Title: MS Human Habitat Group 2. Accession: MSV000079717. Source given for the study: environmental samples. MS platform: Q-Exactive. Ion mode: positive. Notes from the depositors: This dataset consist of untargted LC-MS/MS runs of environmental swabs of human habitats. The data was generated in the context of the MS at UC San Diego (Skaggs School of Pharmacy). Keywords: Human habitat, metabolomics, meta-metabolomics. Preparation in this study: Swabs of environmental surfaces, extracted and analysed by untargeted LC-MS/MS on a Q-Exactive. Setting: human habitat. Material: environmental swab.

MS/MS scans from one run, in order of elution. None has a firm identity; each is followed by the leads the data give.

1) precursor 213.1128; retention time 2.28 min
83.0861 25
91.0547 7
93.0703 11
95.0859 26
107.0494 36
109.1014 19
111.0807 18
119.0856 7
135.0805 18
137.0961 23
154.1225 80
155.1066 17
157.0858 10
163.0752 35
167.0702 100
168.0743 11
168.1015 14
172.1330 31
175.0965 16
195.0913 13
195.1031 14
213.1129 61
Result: Ion C11H17O4+, likely [M+H]+ of C11H16O4; structure open. Estimated probability 0.88.
Peaks:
- 83.0861: C6H11+ loss of C5H6O4
- 91.0547: C7H7+ loss of C4H10O4
- 93.0703: C7H9+ loss of C4H8O4
- 95.0859: C7H11+ loss of C4H6O4
- 107.0494: C7H7O+ loss of C4H10O3
- 109.1014: C8H13+ loss of C3H4O4
- 111.0807: C7H11O+ loss of C4H6O3
- 119.0856: C9H11+ loss of C2H6O4
- 135.0805: C9H11O+ loss of C2H6O3
- 137.0961: C9H13O+ loss of C2H4O3
- 155.1066: C9H15O2+ loss of C2H2O2
- 157.0858: C8H13O3+ loss of C3H4O
- 163.0752: C10H11O2+ loss of CH6O2
- 167.0702: C9H11O3+ loss of C2H6O
- 175.0965: C8H15O4+ loss of C3H2
- 213.1129: C11H17O4+ precursor

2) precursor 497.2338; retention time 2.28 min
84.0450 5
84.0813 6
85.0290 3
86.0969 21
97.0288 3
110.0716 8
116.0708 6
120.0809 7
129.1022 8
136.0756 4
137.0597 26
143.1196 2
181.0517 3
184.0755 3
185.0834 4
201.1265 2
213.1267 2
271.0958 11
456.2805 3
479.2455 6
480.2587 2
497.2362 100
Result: Small ions: 129.1022 C6H13N2O+, 120.0809 C8H10N+, 116.0708 C5H10NO2+, 97.0288 C5H5O2+, 86.0969 C5H12N+, 85.0290 C4H5O2+, 84.0813 C5H10N+, 84.0450 C4H6NO+. Commonly read as 120.0809 (phenylalanine immonium), 84.0813 (lysine or pipecolate immonium), 84.0450 (glutamate or glutamine fragment), though other structures fit. Formula: undetermined. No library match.

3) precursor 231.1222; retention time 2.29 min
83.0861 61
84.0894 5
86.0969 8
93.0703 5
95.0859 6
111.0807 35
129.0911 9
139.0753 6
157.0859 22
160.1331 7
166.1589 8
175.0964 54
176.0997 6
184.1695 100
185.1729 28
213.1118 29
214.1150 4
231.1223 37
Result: Ion C11H19O5+, likely [M+H]+ of C11H18O5; structure open. Estimated probability 0.81.
Peaks:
- 83.0861: C6H11+ loss of C5H8O5
- 93.0703: C7H9+ loss of C4H10O5
- 95.0859: C7H11+ loss of C4H8O5
- 111.0807: C7H11O+ loss of C4H8O4
- 129.0911: C7H13O2+ loss of C4H6O3
- 139.0753: C8H11O2+ loss of C3H8O3
- 157.0859: C8H13O3+ loss of C3H6O2
- 175.0964: C8H15O4+ loss of C3H4O
- 213.1118: C11H17O4+ loss of H2O
- 231.1223: C11H19O5+ precursor
Structure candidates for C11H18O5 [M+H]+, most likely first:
- 8-(oxiran-2-ylmethoxy)-8-oxooctanoic acid, O=C(O)CCCCCCC(=O)OCC1CO1 0.23
- other 0.77
